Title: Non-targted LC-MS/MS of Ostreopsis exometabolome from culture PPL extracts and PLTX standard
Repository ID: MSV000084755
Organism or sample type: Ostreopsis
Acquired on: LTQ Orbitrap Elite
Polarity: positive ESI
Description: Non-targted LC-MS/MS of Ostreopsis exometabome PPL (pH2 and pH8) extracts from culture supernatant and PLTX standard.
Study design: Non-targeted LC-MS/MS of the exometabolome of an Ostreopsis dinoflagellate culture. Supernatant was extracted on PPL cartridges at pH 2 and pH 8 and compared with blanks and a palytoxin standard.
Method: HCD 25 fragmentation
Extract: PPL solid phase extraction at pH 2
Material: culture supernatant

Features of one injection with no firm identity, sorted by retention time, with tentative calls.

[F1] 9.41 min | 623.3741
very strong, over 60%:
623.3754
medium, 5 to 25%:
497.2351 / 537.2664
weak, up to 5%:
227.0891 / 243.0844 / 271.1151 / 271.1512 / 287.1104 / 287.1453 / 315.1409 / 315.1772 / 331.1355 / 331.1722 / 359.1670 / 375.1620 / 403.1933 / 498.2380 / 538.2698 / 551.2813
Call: [M+Na]+ of C32H56O10; a weak lead is CCCCCCCCCc1ccc(OCCOCCOCCOCCOCCOCCOCCOCC(=O)OC)cc1 or something close to it. Another ion of the same compound would help confirm this.
Annotated peaks: 623.3754 precursor; 551.2813 C27H44NaO10+ (C5H12 lost); 537.2664 C26H42NaO10+ (C6H14 lost); 497.2351 C23H38NaO10+; 403.1933 C17H32NaO9+; 375.1620 C15H28NaO9+; 359.1670 C15H28NaO8+; 331.1355 C13H24NaO8+; 315.1772 C14H28NaO6+; 271.1512 C12H24NaO5+; 271.1151 C11H20NaO6+

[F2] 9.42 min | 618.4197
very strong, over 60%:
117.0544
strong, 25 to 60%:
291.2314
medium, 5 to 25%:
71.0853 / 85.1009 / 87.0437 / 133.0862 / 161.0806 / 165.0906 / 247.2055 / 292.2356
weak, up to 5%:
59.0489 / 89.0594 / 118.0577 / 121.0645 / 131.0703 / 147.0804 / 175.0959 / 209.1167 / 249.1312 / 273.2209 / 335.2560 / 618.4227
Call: [M+NH4]+ of C32H56O10; a weak lead is CCCCCCCCCc1ccc(OCCOCCOCCOCCOCCOCCOCCOCC(=O)OC)cc1 or something close to it. Class: Phenol ethers.
Possible structures for C32H56O10 [M+NH4]+ (probability): 0.35 CCCCCCCCCc1ccc(OCCOCCOCCOCCOCCOCCOCCOCC(=O)OC)cc1; 0.07 CCCCCCCCCc1ccc(OCCOCCOCCOCCOCCOCCOCCOCCC(=O)O)cc1; 0.58 other
Annotated peaks: 618.4227 precursor; 291.2314 C19H31O2+; 247.2055 C17H27O+; 209.1167 C12H17O3+; 165.0906 C10H13O2+; 161.0806 C7H13O4+; 117.0544 C5H9O3+; 87.0437 C4H7O2+; 85.1009 C6H13+; 71.0853 C5H11+

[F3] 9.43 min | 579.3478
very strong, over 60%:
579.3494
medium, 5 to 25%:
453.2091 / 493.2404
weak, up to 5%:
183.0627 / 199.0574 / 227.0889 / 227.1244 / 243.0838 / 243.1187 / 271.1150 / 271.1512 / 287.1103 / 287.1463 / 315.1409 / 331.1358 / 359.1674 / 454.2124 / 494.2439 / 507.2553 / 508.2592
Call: [M+Na]+ of C30H52O9; a weak lead is CCCCCCCCCc1ccc(OCCOCCOCCOCCOCCOCCOCC(=O)OC)cc1 or something close to it. Another ion of the same compound would help confirm this.
Annotated peaks: 579.3494 precursor; 507.2553 C25H40NaO9+ (C5H12 lost); 493.2404 C24H38NaO9+ (C6H14 lost); 453.2091 C21H34NaO9+; 359.1674 C15H28NaO8+; 331.1358 C13H24NaO8+; 315.1409 C13H24NaO7+; 287.1463 C12H24NaO6+; 287.1103 C11H20NaO7+; 271.1512 C12H24NaO5+; 243.1187 C10H20NaO5+; 243.0838 C9H16NaO6+; 227.1244 C10H20NaO4+; 227.0889 C9H16NaO5+; 199.0574 C7H12NaO5+

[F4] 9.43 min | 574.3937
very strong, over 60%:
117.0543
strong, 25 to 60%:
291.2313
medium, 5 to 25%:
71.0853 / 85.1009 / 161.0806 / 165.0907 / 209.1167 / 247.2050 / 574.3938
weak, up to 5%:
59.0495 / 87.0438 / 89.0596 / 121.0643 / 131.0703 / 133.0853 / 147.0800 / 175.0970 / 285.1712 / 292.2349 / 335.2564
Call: [M+NH4]+ of C30H52O9; a weak lead is CCCCCCCCCc1ccc(OCCOCCOCCOCCOCCOCCOCC(=O)OC)cc1 or something close to it. Class: Phenol ethers.
Possible structures for C30H52O9 [M+NH4]+ (probability): 0.41 CCCCCCCCCc1ccc(OCCOCCOCCOCCOCCOCCOCC(=O)OC)cc1; 0.19 CCCCCCCCCc1ccc(OCCOCCOCCOCCOCCOCCOCCC(=O)O)cc1; 0.40 other
Annotated peaks: 574.3938 precursor; 335.2564 C21H35O3+; 291.2313 C19H31O2+; 247.2050 C17H27O+; 209.1167 C12H17O3+; 165.0907 C10H13O2+; 161.0806 C7H13O4+; 121.0643 C8H9O+; 117.0543 C5H9O3+; 87.0438 C4H7O2+; 85.1009 C6H13+; 71.0853 C5H11+

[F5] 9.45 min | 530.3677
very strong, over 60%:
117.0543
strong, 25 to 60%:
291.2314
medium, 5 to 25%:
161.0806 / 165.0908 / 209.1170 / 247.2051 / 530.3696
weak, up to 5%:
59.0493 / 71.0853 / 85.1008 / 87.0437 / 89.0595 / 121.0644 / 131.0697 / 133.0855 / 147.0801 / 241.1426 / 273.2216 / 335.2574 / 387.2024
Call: [M+NH4]+ of C28H48O8; a weak lead is CCCCCCCCCc1ccc(OCCOCCOCCOCCOCCOCC(=O)OC)cc1 or something close to it.
Possible structures for C28H48O8 [M+NH4]+ (probability): 0.27 CCCCCCCCCc1ccc(OCCOCCOCCOCCOCCOCC(=O)OC)cc1; 0.09 CCCCCCC(C)(C)c1ccc(OCCOCCOCCOCCOCCOCC(=O)OC)cc1 (in silico); 0.64 other
Annotated peaks: 530.3696 precursor; 387.2024 C19H31O8+; 291.2314 C19H31O2+; 247.2051 C17H27O+; 241.1426 C13H21O4+; 209.1170 C12H17O3+; 165.0908 C10H13O2+; 161.0806 C7H13O4+; 131.0697 C6H11O3+; 121.0644 C8H9O+; 117.0543 C5H9O3+; 85.1008 C6H13+; 71.0853 C5H11+

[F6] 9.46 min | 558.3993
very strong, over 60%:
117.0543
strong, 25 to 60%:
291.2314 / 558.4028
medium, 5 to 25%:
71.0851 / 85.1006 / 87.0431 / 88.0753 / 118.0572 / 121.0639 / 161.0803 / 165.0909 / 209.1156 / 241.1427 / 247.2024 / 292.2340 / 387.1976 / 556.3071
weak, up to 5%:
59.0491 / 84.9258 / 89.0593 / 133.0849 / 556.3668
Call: Small ions: 117.0543 C5H9O3+, 88.0753 C4H10NO+, 87.0431 C4H7O2+, 85.1006 C6H13+, 71.0851 C5H11+. No confident formula. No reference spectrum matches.

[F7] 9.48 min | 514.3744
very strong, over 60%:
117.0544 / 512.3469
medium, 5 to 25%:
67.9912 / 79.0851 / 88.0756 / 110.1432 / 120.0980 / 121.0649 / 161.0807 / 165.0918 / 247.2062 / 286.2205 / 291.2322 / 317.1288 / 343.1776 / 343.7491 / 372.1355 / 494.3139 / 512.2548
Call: Small ions: 121.0649 C8H9O+, 117.0544 C5H9O3+, 88.0756 C4H10NO+. No confident formula. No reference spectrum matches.

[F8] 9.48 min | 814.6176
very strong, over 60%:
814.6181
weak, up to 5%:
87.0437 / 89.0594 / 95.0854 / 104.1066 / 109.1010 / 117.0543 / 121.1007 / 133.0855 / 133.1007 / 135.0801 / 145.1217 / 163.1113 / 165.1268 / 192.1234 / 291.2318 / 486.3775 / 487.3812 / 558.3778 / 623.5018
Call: Small ions: 121.1007 C9H13+, 117.0543 C5H9O3+, 109.1010 C8H13+, 104.1066 C5H14NO+, 95.0854 C7H11+, 89.0594 C4H9O2+, 87.0437 C4H7O2+. Commonly read as 104.1066 (choline), 89.0594 (polyethylene glycol unit), though other structures fit. No confident formula. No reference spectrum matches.

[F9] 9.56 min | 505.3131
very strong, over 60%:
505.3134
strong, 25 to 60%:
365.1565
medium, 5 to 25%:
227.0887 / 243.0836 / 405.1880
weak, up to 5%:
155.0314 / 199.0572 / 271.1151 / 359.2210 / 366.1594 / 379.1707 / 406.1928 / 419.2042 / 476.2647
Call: Ranked ion formulas (unconfirmed): C27H46NaO7+ 0.49. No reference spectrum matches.

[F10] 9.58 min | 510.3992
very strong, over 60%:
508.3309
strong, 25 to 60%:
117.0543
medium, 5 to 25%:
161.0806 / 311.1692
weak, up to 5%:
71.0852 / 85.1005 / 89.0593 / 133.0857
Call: Best ion formula, uncertain: C26H56NO8+. Another ion of the same compound would help confirm this. Some main peaks are unassigned, so the spectrum may be mixed.

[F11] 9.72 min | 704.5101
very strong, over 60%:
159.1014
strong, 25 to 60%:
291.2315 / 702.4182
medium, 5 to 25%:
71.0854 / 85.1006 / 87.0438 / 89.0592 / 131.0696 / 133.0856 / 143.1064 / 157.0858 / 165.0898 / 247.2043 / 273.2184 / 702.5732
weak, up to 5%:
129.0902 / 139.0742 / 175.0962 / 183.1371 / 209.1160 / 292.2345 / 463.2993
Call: Small ions: 159.1014 C8H15O3+, 157.0858 C8H13O3+, 143.1064 C8H15O2+, 89.0592 C4H9O2+, 87.0438 C4H7O2+, 85.1006 C6H13+, 71.0854 C5H11+. Ranked ion formulas (unconfirmed): C33H76N3O8P2+ 0.15. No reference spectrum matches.

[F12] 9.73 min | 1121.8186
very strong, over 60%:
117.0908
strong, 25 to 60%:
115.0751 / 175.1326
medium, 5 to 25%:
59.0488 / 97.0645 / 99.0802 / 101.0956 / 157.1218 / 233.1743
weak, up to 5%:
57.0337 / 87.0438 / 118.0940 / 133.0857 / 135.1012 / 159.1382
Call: Small ions: 117.0908 C6H13O2+, 115.0751 C6H11O2+, 59.0488 C3H7O+. No confident formula. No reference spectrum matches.

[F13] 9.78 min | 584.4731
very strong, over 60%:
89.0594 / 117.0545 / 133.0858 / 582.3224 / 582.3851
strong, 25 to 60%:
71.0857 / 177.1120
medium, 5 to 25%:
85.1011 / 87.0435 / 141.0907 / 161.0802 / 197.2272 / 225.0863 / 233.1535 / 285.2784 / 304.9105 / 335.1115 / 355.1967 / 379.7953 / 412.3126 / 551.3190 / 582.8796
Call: Likely formula C30H62O9 ([M+NH4]+, ion C30H66NO9+).
Possible structures for C30H62O9 [M+NH4]+ (probability): 0.45 CCCCCCCCCCCCCCOCCOCCOCCOCCOCCOCCOCCOCCO; 0.55 other
Annotated peaks: 285.2784 C18H37O2+; 233.1535 C15H21O2+; 177.1120 C8H17O4+; 161.0802 C7H13O4+; 141.0907 C8H13O2+; 117.0545 C5H9O3+; 89.0594 C4H9O2+; 87.0435 C4H7O2+; 85.1011 C6H13+; 71.0857 C5H11+

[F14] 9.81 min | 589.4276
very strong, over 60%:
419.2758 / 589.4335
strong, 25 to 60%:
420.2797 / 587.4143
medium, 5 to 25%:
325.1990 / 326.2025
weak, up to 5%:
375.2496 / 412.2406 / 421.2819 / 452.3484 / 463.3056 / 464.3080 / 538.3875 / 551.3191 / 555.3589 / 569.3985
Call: No confident formula. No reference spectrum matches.

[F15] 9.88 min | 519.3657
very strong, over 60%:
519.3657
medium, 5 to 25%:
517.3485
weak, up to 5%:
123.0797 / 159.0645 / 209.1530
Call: Best ion formula, uncertain: C29H52NaO6+.

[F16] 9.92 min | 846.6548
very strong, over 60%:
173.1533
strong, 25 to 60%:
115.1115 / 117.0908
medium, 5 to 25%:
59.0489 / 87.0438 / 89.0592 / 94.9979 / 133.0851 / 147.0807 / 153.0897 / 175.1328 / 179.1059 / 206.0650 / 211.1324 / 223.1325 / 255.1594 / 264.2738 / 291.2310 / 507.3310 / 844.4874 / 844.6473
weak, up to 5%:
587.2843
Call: Likely formula C43H88O14 ([M+NH4]+, ion C43H92NO14+). A better scan would help confirm this.
Possible structures for C43H88O14 [M+NH4]+ (probability): 0.12 CCCCOCC(C)OCC(C)OCC(C)OCC(C)OCC(C)OCC(C)OCC(C)OCC(C)OCC(C)OCC(C)OCC(C)OCC(C)OCC(C)O (in silico); 0.07 CCCCOC(C)COC(C)COC(C)COC(C)COC(C)COC(C)COC(C)COC(C)COC(C)COC(C)COC(C)COC(C)COC(C)CO; 0.81 other
Annotated peaks: 291.2310 C19H31O2+; 255.1594 C14H23O4+; 223.1325 C13H19O3+; 211.1324 C12H19O3+; 206.0650 C7H12NO6+; 179.1059 C11H15O2+; 175.1328 C9H19O3+; 173.1533 C10H21O2+; 147.0807 C10H11O+; 117.0908 C6H13O2+; 115.1115 C7H15O+; 94.9979 CH3O5+; 89.0592 C4H9O2+; 87.0438 C4H7O2+; 59.0489 C3H7O+

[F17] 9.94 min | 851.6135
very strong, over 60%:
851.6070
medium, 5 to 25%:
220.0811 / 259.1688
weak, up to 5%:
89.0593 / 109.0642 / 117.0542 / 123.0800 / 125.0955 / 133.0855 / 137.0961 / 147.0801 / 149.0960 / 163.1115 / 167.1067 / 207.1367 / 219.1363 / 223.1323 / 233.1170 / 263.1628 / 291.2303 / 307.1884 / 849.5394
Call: Small ions: 163.1115 C11H15O+, 149.0960 C10H13O+, 137.0961 C9H13O+, 117.0542 C5H9O3+, 89.0593 C4H9O2+. Commonly read as 89.0593 (polyethylene glycol unit), though other structures fit. No confident formula. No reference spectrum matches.

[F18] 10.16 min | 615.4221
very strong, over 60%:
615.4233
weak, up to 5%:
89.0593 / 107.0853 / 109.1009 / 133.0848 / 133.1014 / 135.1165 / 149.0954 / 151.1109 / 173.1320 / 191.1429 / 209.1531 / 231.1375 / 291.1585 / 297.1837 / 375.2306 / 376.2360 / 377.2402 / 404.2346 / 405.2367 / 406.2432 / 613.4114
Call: Small ions: 173.1320 C13H17+, 135.1165 C10H15+, 109.1009 C8H13+, 107.0853 C8H11+, 89.0593 C4H9O2+. Commonly read as 89.0593 (polyethylene glycol unit), though other structures fit. No confident formula. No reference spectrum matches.

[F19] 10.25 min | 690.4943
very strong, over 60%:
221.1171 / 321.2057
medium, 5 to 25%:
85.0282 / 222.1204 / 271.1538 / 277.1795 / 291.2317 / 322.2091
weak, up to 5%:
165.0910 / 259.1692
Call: Small ions: 85.0282 C4H5O2+. Ranked ion formulas (unconfirmed): C32H74N3O8P2+ 0.29. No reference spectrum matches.

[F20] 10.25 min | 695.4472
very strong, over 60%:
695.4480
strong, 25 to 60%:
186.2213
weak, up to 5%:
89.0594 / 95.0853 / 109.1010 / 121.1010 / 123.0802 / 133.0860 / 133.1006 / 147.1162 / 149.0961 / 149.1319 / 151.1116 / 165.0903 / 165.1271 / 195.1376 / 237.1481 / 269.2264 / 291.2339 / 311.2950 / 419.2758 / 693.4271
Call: Small ions: 151.1116 C10H15O+. Ranked ion formulas (unconfirmed): C37H63N2O10+ 0.21. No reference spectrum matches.

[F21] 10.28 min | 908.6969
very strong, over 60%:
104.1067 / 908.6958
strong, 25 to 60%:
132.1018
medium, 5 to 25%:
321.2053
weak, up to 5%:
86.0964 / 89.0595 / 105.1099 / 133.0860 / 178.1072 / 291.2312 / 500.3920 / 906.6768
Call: Best ion formula, uncertain: C56H94NO8+.
Annotated peaks: 908.6958 precursor; 321.2053 C19H29O4+; 132.1018 C6H14NO2+; 104.1067 C5H14NO+

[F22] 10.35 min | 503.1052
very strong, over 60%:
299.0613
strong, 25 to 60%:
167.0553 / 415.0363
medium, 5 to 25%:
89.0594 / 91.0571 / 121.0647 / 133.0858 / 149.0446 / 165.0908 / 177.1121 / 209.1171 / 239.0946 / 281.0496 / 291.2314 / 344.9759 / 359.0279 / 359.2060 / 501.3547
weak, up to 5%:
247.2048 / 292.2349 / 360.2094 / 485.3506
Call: Likely siloxane background ion.
